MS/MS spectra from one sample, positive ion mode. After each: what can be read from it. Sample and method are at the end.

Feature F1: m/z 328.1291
41.038, 15% [C3H5+]; 43.017, 21% [C2H3O+]; 93.068, 19%; 130.066, 98% [C9H8N+]; 142.064, 96% [C10H8N+]; 144.045, 23% [C9H6NO+]; 156.067, 22%; 157.075, 100% [C10H9N2+]; 158.059, 22% [C10H8NO+]; 169.075, 39% [C11H9N2+]; 181.074, 36% [C12H9N2+]; 185.071, 33% [C11H9N2O+]; 197.069, 27%; 209.069, 18% [C10H11NO4+•]
Assignment: Tentative composition C17H18N3O4+. (p = 0.70). Eluted at 6.1 min.

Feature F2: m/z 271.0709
157.076, 57% [C10H9N2+]; 158.060, 8% [C10H8NO+]; 158.080, 7%; 158.192, 4%; 169.077, 5%; 185.071, 30% [C11H9N2O+ (C3H2O3 lost)]; 197.072, 28%; 211.050, 17% [C12H7N2O2+ (C2H4O2 lost)]; 214.018, 4%; 225.066, 15% [C13H9N2O2+ (CH2O2 lost)]; 227.081, 8% [C13H11N2O2+ (CO2 lost)]; 230.024, 5%; 243.076, 32% [C13H11N2O3+ (CO lost)]; 271.071, 100% [precursor]
Assignment: Likely formula C14H10N2O4 ([M+H]+, ion C14H11N2O4+). (p = 0.76). Eluted at 5.1 min.
Structure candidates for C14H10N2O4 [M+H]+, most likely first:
- 1,5-diamino-4,8-dihydroxyanthracene-9,10-dione, Nc1ccc(O)c2c1C(=O)c1c(O)ccc(N)c1C2=O (0.10)
- 1,8-diamino-4,5-dihydroxyanthracene-9,10-dione, Nc1ccc(O)c2c1C(=O)c1c(N)ccc(O)c1C2=O (0.06)
- not listed (0.84)

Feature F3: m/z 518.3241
57.034, 2%; 60.080, 8% [C3H10N+]; 81.069, 2%; 86.096, 28% [C5H12N+]; 104.107, 2%; 123.115, 1%; 125.000, 14% [C2H6O4P+]; 166.063, 2%; 184.073, 100% [C5H15NO4P+]; 184.144, 2%
Assignment: Likely formula C26H48NO7P ([M+H]+, ion C26H49NO7P+). (p = 0.78). Eluted at 9.7 min.

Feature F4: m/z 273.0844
66.031, 100% [C2H5NNa+]; 84.957, 4%; 124.036, 12% [C4H7NNaO2+]; 125.044, 93%; 125.104, 2%; 126.050, 4%; 128.897, 3%; 128.944, 4%; 131.085, 5% [C10H11+]; 140.034, 4% [C6H6NO3+]; 155.901, 3%; 209.078, 2%; 222.989, 2%; 273.085, 91% [precursor]
Assignment: Tentative composition C12H14N2NaO4+. Another ion of the same compound would help confirm this. (p = 0.79). Eluted at 5.3 min.

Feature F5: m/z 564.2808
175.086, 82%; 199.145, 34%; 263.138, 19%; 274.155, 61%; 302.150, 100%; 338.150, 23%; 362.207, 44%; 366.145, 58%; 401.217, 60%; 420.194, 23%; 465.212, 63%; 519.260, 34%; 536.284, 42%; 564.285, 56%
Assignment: Mass differences fit CO to 536.284, CH3NO to 519.260. Eluted at 7.9 min.

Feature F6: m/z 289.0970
140.048, 2%; 167.060, 18% [C11H7N2+]; 182.108, 3%; 195.056, 18% [C12H7N2O+ (C6H6O lost)]; 201.885, 2%; 205.060, 2%; 205.089, 1%; 212.091, 1%; 247.887, 2%; 261.156, 2%; 283.094, 1%; 289.096, 100% [precursor]
Assignment: Likely formula C18H12N2O2 ([M+H]+, ion C18H13N2O2+). (p = 0.81). Eluted at 8.7 min.
Structure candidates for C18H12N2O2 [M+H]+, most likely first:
- Eudistomin y1, O=C(c1ccc(O)cc1)c1nccc2c1[nH]c1ccccc12 (0.17)
- phenyl 2-cyano-2-(1H-quinolin-2-ylidene)acetate, N#CC(C(=O)Oc1ccccc1)=C1C=Cc2ccccc2N1 (0.11)
- not listed (0.72)

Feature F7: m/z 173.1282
42.033, 23% [C2H4N+]; 44.049, 100% [C2H6N+]; 45.032, 13%; 46.986, 14%; 55.934, 30%; 62.981, 6%; 72.936, 7%; 74.059, 14% [C3H8NO+ (C5H9NO lost)]; 88.014, 35%; 90.976, 34%; 96.961, 15%; 102.055, 21% [C4H8NO2+ (C4H9N lost)]; 113.106, 59% [C6H13N2+ (C2H4O2 lost)]; 132.005, 7%
Assignment: Likely formula C8H16N2O2 ([M+H]+, ion C8H17N2O2+). (p = 0.70). Eluted at 6.4 min.

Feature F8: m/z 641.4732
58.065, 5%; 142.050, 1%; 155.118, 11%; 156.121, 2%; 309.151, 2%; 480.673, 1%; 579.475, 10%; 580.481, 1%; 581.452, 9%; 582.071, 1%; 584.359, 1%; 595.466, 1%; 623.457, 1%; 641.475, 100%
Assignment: Mass differences fit CH2O2 to 595.466, C2H4O2 to 581.452. Small ions: 155.118 C8H15N2O+, 142.050 C6H8NO3+, 58.065 C3H8N+. Eluted at 9.4 min.

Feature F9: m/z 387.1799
49.029, 5% [CH5O2+]; 55.054, 4%; 58.065, 4%; 69.033, 10% [C4H5O+]; 77.038, 17% [C6H5+ phenyl]; 83.048, 7%; 93.069, 10%; 97.101, 8% [C7H13+]; 103.054, 5% [C8H7+]; 105.069, 100% [C8H9+]; 105.100, 4%; 121.064, 4%; 157.132, 3%; 219.134, 3%
Assignment: [M+H]+ of C22H26O6, probably Cc1ccc(C2OC3COC(c4ccc(C)cc4)OC3C(C(O)CO)O2)cc1. (p = 0.71). Eluted at 9.2 min.
Structure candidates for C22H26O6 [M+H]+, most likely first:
- Cc1ccc(C2OC3COC(c4ccc(C)cc4)OC3C(C(O)CO)O2)cc1 (0.71)
- not listed (0.29)

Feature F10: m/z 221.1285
42.033, 31%; 42.067, 2%; 44.049, 95% [C2H6N+]; 91.053, 100% [C7H7+]; 91.091, 3%; 120.079, 23%; 120.119, 2%; 120.952, 6%; 137.045, 11%; 161.105, 18%; 180.925, 3%; 204.083, 51%
Assignment: Tentative composition C12H17N2O2+. (p = 0.53). Eluted at 8.3 min.

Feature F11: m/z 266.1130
42.034, 19% [C2H4N+]; 43.029, 15%; 44.049, 97% [C2H6N+]; 65.038, 64% [C5H5+]; 71.060, 10% [C3H7N2+]; 77.039, 11% [C6H5+]; 91.054, 7% [C7H7+]; 93.034, 17% [C6H5O+]; 101.071, 12% [C4H9N2O+]; 107.048, 13% [C7H7O+]; 119.036, 15% [C7H5NO+•]; 119.048, 16% [C6H5N3+•]; 120.044, 100% [C7H6NO+]; 188.081, 41% [C10H10N3O+ (C2H6O3 lost)]
Assignment: Likely formula C12H15N3O4 ([M+H]+, ion C12H16N3O4+). (p = 0.70). Eluted at 5.2 min.

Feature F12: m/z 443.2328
199.133, 1%; 269.063, 1%; 341.164, 7% [C23H21N2O+]; 365.168, 1%; 371.148, 1%; 385.151, 1%; 386.162, 13% [C24H22N2O3+•]; 387.170, 3%; 400.177, 1%; 413.180, 2%; 415.203, 100% [C26H27N2O3+ (C2H4 lost)]; 415.278, 2%; 416.208, 2%; 443.233, 12% [precursor]
Assignment: Tentative composition C28H31N2O3+. (p = 0.85). Eluted at 9.4 min.

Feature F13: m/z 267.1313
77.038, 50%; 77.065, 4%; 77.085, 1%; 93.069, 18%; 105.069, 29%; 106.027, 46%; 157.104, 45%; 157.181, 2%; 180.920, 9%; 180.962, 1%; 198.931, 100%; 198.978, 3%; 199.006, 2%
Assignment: Small ions: 105.069 C8H9+, 93.069 C7H9+. Eluted at 5.9 min.

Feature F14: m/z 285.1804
42.033, 51% [C2H4N+]; 43.028, 9%; 43.053, 11% [C3H7+]; 44.049, 100% [C2H6N+]; 45.033, 23% [C2H5O+]; 56.049, 42% [C3H6N+]; 67.053, 14% [C5H7+]; 79.055, 22% [C6H7+]; 83.060, 23% [C4H7N2+]; 84.080, 15% [C5H10N+]; 95.061, 19% [C5H7N2+]; 95.087, 20%; 107.085, 9% [C8H11+]; 109.074, 14%
Assignment: Likely formula C14H24N2O4 ([M+H]+, ion C14H25N2O4+). This scan alone may not settle the call. (p = 0.70). Eluted at 8.0 min.

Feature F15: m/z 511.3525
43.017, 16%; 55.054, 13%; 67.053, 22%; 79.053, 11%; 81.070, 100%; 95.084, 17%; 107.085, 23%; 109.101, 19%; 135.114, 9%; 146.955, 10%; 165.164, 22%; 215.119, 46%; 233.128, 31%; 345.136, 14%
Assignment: Small ions: 165.164 C12H21+, 109.101 C8H13+, 107.085 C8H11+, 95.084 C7H11+, 81.070 C6H9+, 79.053 C6H7+, 55.054 C4H7+, 43.017 C2H3O+. Eluted at 9.7 min.

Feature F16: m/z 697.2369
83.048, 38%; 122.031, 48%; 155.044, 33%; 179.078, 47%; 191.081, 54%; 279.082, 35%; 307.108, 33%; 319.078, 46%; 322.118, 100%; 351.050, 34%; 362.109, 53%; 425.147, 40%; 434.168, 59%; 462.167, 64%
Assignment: Small ions: 155.044 C6H7N2O3+. Eluted at 7.7 min.

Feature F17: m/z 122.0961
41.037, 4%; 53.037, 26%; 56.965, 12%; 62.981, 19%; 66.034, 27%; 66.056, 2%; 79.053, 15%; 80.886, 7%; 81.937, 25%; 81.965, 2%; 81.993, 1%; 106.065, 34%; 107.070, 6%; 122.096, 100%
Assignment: The ion is C8H12N+. Eluted at 6.9 min.

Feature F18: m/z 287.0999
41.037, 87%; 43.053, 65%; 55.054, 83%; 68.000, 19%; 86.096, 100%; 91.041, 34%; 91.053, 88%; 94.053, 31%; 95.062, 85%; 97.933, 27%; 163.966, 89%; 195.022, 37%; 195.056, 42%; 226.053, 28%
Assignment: Small ions: 86.096 C5H12N+, 55.054 C4H7+, 43.053 C3H7+. Commonly read as 86.096 (leucine or isoleucine immonium), though other structures fit. Eluted at 6.1 min.

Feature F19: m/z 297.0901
65.039, 2%; 77.005, 31% [C2H5OS+]; 91.054, 8% [C7H7+]; 112.039, 6% [C5H6NO2+]; 116.049, 2%; 130.050, 29% [C5H8NO3+]; 139.109, 1%; 144.013, 3%; 162.022, 100% [C5H8NO3S+]; 163.027, 2%; 163.125, 1%; 178.069, 5% [C10H12NS+]; 263.923, 1%; 269.056, 3%
Assignment: Tentative composition C13H17N2O4S+. (p = 0.51). Eluted at 6.5 min.
Structure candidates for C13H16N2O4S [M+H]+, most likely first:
- O=C(O)CNC(=O)CCSC(Cc1ccccc1)=NO (in silico) (0.06)
- O=C(O)CNC(=O)C(CS)NC(=O)Cc1ccccc1 (0.05)
- not listed (0.89)

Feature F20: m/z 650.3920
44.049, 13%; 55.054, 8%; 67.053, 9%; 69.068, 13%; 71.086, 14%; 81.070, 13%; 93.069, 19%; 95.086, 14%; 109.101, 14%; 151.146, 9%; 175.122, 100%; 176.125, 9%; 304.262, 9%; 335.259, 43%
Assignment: Small ions: 109.101 C8H13+, 95.086 C7H11+, 93.069 C7H9+, 81.070 C6H9+, 55.054 C4H7+, 44.049 C2H6N+. Eluted at 8.6 min.

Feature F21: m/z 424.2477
171.118, 25%; 177.052, 24%; 197.094, 44%; 211.113, 24%; 217.121, 37% [C14H17O2+]; 223.148, 30% [C17H19+]; 239.144, 48% [C17H19O+]; 265.156, 25%; 333.216, 23%; 343.204, 27% [C25H27O+ (CH7NO3 lost)]; 345.216, 32%; 361.215, 100% [C25H29O2+ (CH5NO2 lost)]; 363.230, 27% [C25H31O2+ (CH3NO2 lost)]; 424.251, 30% [precursor]
Assignment: Tentative composition C26H34NO4+. (p = 0.80). Eluted at 8.5 min.

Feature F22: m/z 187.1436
41.039, 8% [C3H5+]; 42.032, 16%; 44.049, 100% [C2H6N+]; 45.032, 15%; 46.065, 8% [C2H8N+]; 56.964, 6%; 57.071, 7%; 71.059, 7% [C3H7N2+]; 74.059, 6% [C3H8NO+]; 84.081, 14% [C5H10N+]; 100.955, 9%; 102.054, 9% [C4H8NO2+ (C5H11N lost)]; 105.071, 7%; 127.123, 23% [C7H15N2+ (C2H4O2 lost)]
Assignment: Likely formula C9H18N2O2 ([M+H]+, ion C9H19N2O2+). (p = 0.80). Eluted at 7.4 min.

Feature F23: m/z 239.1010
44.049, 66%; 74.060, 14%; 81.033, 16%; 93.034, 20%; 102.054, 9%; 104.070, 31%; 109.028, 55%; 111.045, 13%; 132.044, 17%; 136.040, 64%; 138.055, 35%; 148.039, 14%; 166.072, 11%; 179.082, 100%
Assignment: Small ions: 138.055 C7H8NO2+, 104.070 C4H10NO2+, 102.054 C4H8NO2+, 93.034 C6H5O+, 74.060 C3H8NO+, 44.049 C2H6N+. Eluted at 5.4 min.

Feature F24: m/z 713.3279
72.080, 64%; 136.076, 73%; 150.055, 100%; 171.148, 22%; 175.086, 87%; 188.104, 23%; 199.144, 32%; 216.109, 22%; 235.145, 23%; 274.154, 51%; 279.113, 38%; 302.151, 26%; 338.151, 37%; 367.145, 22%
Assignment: Small ions: 136.076 C8H10NO+, 72.080 C4H10N+. Commonly read as 136.076 (tyrosine immonium), though other structures fit. Eluted at 7.7 min.

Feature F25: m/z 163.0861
44.049, 16% [C2H6N+]; 45.034, 15% [C2H5O+]; 65.038, 69% [C5H5+ (C4H6N2O lost)]; 79.055, 25% [C6H7+ (C3H4N2O lost)]; 91.054, 14% [C7H7+ (C2H4N2O lost)]; 93.034, 48% [C6H5O+ (C3H6N2 lost)]; 93.057, 13% [C6H7N+•]; 94.064, 14%; 104.049, 16% [C7H6N+ (C2H5NO lost)]; 107.048, 100% [C7H7O+ (C2H4N2 lost)]; 107.071, 17%; 120.044, 20% [C7H6NO+ (C2H5N lost)]; 132.043, 16% [C8H6NO+ (CH5N lost)]; 163.084, 13% [precursor]
Assignment: Likely formula C9H10N2O ([M+H]+, ion C9H11N2O+). (p = 0.82). Eluted at 6.3 min.
Structure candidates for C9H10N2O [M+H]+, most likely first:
- 2-(4,5-dihydro-1H-imidazol-2-yl)phenol, Oc1ccccc1C1=NCCN1 (0.06)
- 3-(4,5-dihydro-1H-imidazol-2-yl)phenol, Oc1cccc(C2=NCCN2)c1 (0.05)
- not listed (0.89)

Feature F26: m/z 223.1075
42.033, 13% [C2H4N+]; 44.049, 100% [C2H6N+]; 45.033, 8% [C2H5O+]; 65.039, 75% [C5H5+]; 65.080, 1%; 67.054, 2%; 77.038, 11% [C6H5+]; 93.033, 36% [C6H5O+]; 93.080, 1%; 95.050, 7% [C6H7O+]; 107.049, 2%; 120.045, 8%; 147.053, 1%; 148.064, 2%
Assignment: Tentative composition C11H15N2O3+. (p = 0.79). Eluted at 6.3 min.

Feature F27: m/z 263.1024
43.017, 81% [C2H3O+]; 77.038, 17% [C6H5+]; 87.006, 21%; 91.055, 72% [C7H7+]; 93.071, 15%; 97.969, 16%; 103.054, 100% [C8H7+]; 116.035, 14% [C4H6NO3+]; 116.058, 16%; 120.081, 83% [C8H10N+]; 121.083, 6%; 130.065, 8% [C9H8N+]; 137.033, 7% [C6H5N2O2+]; 247.123, 13%
Assignment: Likely formula C13H14N2O4 ([M+H]+, ion C13H15N2O4+). (p = 0.82). Eluted at 5.5 min.

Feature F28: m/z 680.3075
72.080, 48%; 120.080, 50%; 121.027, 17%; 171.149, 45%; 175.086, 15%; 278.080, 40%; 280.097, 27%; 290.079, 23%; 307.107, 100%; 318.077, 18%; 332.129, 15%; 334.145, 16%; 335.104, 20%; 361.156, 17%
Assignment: Small ions: 120.080 C8H10N+, 72.080 C4H10N+. Commonly read as 120.080 (phenylalanine immonium), though other structures fit. Eluted at 8.7 min.

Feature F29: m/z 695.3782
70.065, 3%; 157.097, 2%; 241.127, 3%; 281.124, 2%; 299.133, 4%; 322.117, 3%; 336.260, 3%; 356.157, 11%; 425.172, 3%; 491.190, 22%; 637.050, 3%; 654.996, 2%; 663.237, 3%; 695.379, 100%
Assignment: Small ions: 70.065 C4H8N+. Commonly read as 70.065 (proline immonium), though other structures fit. Eluted at 9.0 min.

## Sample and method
Organism or sample type: Aspergillus section Flavi
MS platform: Agilent Quadrupole Time-of-Flight LC/MS
Study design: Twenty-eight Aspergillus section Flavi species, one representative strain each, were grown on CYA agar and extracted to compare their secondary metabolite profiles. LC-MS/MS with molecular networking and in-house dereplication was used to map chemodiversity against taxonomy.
Sample metadata: medium: Czapek yeast agar (CYA); material: agar culture plugs; extract: isopropanol:ethyl acetate (1:3) with 1% formic acid; time: 7 days
Data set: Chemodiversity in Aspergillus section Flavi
